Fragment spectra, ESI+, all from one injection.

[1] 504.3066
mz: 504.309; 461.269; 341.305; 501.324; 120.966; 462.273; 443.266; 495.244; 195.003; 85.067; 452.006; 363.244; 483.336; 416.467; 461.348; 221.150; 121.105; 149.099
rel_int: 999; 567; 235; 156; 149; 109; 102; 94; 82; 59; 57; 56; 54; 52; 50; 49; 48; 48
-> Composition C23H48NNaO7P+; not identified further. Retention 8.1 min.

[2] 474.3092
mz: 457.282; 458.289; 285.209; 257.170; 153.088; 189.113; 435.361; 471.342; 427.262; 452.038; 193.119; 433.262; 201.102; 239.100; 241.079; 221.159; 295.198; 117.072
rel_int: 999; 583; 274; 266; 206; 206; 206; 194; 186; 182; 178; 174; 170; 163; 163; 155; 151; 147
ion: C25H37N4O4+ loss of NH3; C25H38N4O4+•; -; -; C4H13N2O4+; C9H17O4+; -; -; -; -; C7H17N2O4+; -; C10H11N5+•; -; -; -; -; -
-> Best ion formula, uncertain: C25H40N5O4+. Estimated probability 0.53. Retention 8.1 min.

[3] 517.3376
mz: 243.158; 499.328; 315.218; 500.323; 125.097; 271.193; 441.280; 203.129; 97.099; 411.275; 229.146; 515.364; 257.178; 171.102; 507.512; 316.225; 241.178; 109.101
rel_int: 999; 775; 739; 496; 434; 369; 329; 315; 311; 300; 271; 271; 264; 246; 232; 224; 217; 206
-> Precursor loses H2O to 499.328. Small ions: 125.097 C8H13O+, 109.101 C8H13+. Formula: undetermined. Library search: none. Retention 8.1 min.

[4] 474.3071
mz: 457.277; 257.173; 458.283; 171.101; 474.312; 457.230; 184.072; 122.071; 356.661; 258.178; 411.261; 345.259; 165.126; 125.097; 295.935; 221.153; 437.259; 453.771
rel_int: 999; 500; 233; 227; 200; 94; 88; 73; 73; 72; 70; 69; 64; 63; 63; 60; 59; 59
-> Small ions: 125.097 C8H13O+, 122.071 C6H8N3+. Formula: undetermined. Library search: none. Retention 8.3 min.

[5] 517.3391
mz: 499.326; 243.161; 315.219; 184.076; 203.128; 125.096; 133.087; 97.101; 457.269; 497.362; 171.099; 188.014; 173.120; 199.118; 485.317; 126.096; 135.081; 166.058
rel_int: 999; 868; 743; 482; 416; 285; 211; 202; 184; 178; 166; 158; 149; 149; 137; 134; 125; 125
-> Small ions: 135.081 C9H11O+, 133.087 C6H13O3+, 97.101 C7H13+. Commonly read as 133.087 (polyethylene glycol unit), though other structures fit. Formula: undetermined. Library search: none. Retention 8.1 min.

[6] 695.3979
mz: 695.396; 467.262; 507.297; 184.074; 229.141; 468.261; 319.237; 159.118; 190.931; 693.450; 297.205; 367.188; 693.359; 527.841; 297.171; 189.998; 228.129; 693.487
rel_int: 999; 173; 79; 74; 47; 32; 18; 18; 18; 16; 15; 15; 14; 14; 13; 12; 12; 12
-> Small ions: 159.118 C12H15+. Formula: undetermined. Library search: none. Retention 8.3 min.

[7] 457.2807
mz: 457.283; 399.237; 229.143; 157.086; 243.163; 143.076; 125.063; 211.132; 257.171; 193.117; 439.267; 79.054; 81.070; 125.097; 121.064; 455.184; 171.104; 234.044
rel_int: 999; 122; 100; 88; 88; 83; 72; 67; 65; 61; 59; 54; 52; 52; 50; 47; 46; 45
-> Best ion formula, uncertain: C24H41O8+. Retention 8.1 min.

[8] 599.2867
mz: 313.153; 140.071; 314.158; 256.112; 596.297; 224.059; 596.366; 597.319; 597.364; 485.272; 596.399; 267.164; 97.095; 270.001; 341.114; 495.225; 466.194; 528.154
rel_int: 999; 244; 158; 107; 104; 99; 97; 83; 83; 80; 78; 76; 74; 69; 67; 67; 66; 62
ion: -; C7H10NO2+; -; C19H14N+; -; -; -; -; -; -; -; -; -; -; C18H17N2O5+; C26H31N4O6+ loss of C8H8; C32H24N3O+ loss of C2H15NO5; -
-> C34H39N4O6+; most likely C34H38N4O6 as [M+H]+. No structure assigned. Likely class: Tetrapyrroles and derivatives. A better scan would help confirm this. Estimated probability 0.89. Retention 8.1 min.
Chance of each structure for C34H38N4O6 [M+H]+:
- C=CC1=C(C)C(=Cc2[nH]c(Cc3[nH]c(C=C4NC(=O)C(C)=C4C=C)c(C)c3CCC(=O)O)c(CCC(=O)OC)c2C)NC1=O (0.14)
- C=CC1=C(C)C(=O)NC1=Cc1[nH]c(C(C)c2[nH]c(C=C3NC(=O)C(C)=C3C=C)c(C)c2CCC(=O)O)c(CCC(=O)O)c1C (0.08)
- C=CC1=C(C)C(=Cc2[nH]c(Cc3[nH]c(C=C4NC(=O)C(C)=C4C=C)c(C)c3CCC(=O)OC)c(CCC(=O)O)c2C)NC1=O (0.06)
- C=CC1=C(C)C(=O)NC1=Cc1[nH]c(Cc2[nH]c(C=C3NC(=O)C(C)=C3C=C)c(C)c2CCC(=O)OC)c(CCC(=O)O)c1C (0.04)
- something else (0.68)

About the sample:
Organism or sample type: Homo sapiens
Mass spectrometer: maXis 4G
Study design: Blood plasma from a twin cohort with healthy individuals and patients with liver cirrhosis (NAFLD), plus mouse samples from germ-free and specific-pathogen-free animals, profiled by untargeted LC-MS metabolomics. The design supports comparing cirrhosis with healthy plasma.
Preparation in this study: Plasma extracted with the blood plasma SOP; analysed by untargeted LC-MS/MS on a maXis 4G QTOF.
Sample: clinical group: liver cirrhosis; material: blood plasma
Study: Nobel twin study blood plasma
